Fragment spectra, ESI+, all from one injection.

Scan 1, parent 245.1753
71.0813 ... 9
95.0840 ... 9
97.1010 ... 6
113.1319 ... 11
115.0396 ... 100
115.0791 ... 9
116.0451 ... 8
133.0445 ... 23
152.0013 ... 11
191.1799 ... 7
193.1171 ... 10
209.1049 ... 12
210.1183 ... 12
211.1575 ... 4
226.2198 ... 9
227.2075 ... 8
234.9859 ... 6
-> Losses from the precursor: C5H8O4 to 113.1319. Ion C13H25O4+, likely [M+H]+ of C13H24O4; structure open. This scan alone may not settle the call. It comes off at 3.4 min.

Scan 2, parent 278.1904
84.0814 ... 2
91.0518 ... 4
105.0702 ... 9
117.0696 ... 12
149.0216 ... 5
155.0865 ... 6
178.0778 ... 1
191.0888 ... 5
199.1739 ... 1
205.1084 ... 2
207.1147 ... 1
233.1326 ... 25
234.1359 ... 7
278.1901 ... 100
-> Losses from the precursor: C2H7N to 233.1326. Best ion formula, uncertain: C20H24N+. This scan alone may not settle the call. It comes off at 2.4 min.

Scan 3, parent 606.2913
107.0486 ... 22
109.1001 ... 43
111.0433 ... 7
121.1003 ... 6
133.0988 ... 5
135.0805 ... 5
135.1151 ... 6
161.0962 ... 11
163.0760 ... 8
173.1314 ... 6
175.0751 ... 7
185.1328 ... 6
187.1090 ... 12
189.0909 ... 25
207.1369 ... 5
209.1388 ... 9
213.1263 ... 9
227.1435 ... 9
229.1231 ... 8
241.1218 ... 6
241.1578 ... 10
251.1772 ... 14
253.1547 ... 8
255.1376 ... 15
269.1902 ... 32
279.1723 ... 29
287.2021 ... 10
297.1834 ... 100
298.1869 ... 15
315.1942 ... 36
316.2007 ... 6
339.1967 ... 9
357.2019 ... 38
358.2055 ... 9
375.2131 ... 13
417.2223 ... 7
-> Candidate ion formulas, none certain: C31H44NO11+, score 0.20. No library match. It comes off at 3.0 min.

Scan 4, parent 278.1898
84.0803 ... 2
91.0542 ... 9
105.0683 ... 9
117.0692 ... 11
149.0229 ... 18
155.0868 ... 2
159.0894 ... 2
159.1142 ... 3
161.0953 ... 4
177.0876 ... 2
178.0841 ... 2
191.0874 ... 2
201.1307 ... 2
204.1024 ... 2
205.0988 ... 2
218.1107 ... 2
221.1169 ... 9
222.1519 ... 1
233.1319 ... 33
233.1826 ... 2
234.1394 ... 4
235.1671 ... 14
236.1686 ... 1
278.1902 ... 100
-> Losses from the precursor: C2H7N to 233.1319. The ion is C20H24N+. This scan alone may not settle the call. It comes off at 3.6 min.

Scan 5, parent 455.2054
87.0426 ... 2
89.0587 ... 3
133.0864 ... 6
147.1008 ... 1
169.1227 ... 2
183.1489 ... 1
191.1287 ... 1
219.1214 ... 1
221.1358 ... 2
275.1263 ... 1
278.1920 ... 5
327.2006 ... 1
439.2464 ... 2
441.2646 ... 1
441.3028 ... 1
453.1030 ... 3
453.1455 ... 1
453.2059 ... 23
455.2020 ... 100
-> Small ions: 89.0587 C4H9O2+, 87.0426 C4H7O2+. Formula: undetermined. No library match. It comes off at 0.5 min.

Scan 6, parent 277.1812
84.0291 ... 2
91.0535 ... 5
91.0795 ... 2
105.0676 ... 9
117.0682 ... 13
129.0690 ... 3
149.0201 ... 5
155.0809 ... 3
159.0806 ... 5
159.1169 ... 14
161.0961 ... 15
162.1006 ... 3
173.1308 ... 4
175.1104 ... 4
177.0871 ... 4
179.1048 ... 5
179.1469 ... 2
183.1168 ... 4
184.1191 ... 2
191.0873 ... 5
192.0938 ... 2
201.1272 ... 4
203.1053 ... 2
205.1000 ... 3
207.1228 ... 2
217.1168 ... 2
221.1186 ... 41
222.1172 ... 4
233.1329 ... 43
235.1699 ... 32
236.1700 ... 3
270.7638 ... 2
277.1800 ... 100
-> Losses from the precursor: C2H2O to 235.1699, C4H8 to 221.1186. Fragment formulas: 235.1699 C15H23O2+, 221.1186 C13H17O3+. Ion C17H25O3+, likely [M+H]+ of C17H24O3; structure open. It comes off at 3.6 min.

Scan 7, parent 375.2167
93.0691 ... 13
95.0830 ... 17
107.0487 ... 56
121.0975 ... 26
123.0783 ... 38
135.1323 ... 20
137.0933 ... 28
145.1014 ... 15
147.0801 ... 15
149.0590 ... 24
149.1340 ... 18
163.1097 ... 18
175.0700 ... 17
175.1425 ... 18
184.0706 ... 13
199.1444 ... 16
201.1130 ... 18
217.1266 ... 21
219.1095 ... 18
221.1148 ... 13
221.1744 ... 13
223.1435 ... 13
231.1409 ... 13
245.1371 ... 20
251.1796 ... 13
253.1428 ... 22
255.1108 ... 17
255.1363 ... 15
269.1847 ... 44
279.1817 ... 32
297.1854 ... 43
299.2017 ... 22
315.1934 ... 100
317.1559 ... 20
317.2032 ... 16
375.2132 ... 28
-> Losses from the precursor: C2H4O2 to 315.1934. Best ion formula, uncertain: C22H31O5+. It comes off at 2.8 min.

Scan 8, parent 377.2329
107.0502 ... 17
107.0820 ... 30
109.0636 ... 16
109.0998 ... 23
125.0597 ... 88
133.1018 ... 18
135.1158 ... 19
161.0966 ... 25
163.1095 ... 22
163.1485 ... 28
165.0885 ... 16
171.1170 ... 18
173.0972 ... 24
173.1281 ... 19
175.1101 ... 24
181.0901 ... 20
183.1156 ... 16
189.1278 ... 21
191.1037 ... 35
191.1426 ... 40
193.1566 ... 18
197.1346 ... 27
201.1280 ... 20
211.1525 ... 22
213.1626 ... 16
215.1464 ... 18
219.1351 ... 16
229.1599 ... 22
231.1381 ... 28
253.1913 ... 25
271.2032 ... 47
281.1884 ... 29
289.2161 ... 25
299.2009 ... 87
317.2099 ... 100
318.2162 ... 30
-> Losses from the precursor: C2H4O2 to 317.2099. Fragments: 317.2099 C20H29O3+, 125.0597 C7H9O2+. Ion C22H33O5+, likely [M+H]+ of C22H32O5; structure open. It comes off at 1.5 min.

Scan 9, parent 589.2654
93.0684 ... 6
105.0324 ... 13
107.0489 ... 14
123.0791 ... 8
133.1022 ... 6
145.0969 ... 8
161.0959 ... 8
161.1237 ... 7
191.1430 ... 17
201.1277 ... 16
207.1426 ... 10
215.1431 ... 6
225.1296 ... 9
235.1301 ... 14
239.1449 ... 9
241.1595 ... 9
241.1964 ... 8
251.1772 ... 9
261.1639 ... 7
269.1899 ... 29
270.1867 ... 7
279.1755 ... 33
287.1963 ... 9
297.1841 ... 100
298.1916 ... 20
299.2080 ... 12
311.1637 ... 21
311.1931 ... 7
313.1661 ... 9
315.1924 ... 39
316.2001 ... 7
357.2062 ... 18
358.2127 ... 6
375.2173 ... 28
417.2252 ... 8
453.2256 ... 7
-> Assigned ions: 375.2173 C22H31O5+, 315.1924 C20H27O3+, 311.1637 C20H23O3+, 297.1841 C20H25O2+, 279.1755 C20H23O+, 269.1899 C19H25O+. Best ion formula, uncertain: C31H41O11+. It comes off at 2.8 min.

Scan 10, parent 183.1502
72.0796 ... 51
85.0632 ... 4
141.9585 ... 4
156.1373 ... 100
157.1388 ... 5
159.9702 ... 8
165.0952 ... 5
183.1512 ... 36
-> Ion C10H19N2O+, likely [M+H]+ of C10H18N2O; structure open. This scan alone may not settle the call. It comes off at 3.1 min.
Possible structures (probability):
- 0.07 N-(1-cyano-2-methylpropyl)-3-methylbutanamide, CC(C)CC(=O)NC(C#N)C(C)C as [M+H]+
- 0.04 Valrocemide, CCCC(CCC)C(=O)NCC(N)=O as [M+H-H2O]+
- 0.03 N-(1-cyano-2-methylpropyl)-2,2-dimethylpropanamide, CC(C)C(C#N)NC(=O)C(C)(C)C as [M+H]+
- 0.86 not listed

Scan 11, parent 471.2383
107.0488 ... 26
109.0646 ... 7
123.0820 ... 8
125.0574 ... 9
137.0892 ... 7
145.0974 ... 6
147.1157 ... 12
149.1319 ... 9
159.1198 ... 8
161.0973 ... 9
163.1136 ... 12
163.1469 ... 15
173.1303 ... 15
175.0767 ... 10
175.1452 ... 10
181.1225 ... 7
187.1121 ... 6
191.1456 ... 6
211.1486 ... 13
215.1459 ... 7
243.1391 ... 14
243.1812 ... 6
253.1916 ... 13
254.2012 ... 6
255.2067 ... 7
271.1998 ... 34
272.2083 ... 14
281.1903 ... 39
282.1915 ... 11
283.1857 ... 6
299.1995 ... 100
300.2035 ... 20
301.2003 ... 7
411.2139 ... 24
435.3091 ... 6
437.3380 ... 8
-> Losses from the precursor: C2H4O2 to 411.2139. Best ion formula, uncertain: C27H35O7+. It comes off at 3.7 min.

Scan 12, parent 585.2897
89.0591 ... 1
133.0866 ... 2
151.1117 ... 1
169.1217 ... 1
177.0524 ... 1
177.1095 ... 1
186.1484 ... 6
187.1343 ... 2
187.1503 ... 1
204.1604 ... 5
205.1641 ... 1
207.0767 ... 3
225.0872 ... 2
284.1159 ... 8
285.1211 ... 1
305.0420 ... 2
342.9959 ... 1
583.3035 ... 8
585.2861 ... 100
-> The ion is C24H50KO13+. This ion alone may not settle the call. It comes off at 0.5 min.

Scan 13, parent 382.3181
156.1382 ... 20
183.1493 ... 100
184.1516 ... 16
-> Best ion formula, uncertain: C20H40N5O2+. This ion alone may not settle the call. It comes off at 0.8 min.

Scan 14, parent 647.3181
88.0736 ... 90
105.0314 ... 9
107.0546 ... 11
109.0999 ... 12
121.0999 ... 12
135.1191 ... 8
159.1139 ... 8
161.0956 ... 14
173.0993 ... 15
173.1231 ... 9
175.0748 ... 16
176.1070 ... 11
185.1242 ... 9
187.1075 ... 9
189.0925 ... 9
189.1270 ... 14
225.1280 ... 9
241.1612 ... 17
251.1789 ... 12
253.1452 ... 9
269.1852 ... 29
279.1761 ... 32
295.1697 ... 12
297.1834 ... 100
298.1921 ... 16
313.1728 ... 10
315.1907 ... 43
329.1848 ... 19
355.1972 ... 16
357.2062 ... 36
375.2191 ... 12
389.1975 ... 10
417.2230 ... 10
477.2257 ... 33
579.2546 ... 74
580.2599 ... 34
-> Losses from the precursor: C5H8 to 579.2546. Small ions: 88.0736 C4H10NO+. Formula: undetermined. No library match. It comes off at 2.8 min.

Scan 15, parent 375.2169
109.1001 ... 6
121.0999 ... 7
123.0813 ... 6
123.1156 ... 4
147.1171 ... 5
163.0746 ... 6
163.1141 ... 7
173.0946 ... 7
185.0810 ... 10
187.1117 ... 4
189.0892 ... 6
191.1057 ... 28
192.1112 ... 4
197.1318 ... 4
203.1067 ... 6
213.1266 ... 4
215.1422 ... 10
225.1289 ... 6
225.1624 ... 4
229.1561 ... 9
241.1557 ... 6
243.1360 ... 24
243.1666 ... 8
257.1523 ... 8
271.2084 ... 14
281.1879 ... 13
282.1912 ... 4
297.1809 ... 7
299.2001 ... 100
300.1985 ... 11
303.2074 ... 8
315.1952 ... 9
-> Ion C22H31O5+, likely [M+H]+ of C22H30O5; structure open. It comes off at 3.3 min.

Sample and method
Organism or sample type: Euphorbia weberbaueri
Acquired on: Maxis II q-TOF
Preparation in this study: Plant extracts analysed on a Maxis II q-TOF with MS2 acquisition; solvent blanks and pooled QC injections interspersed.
Study: Various plant parts
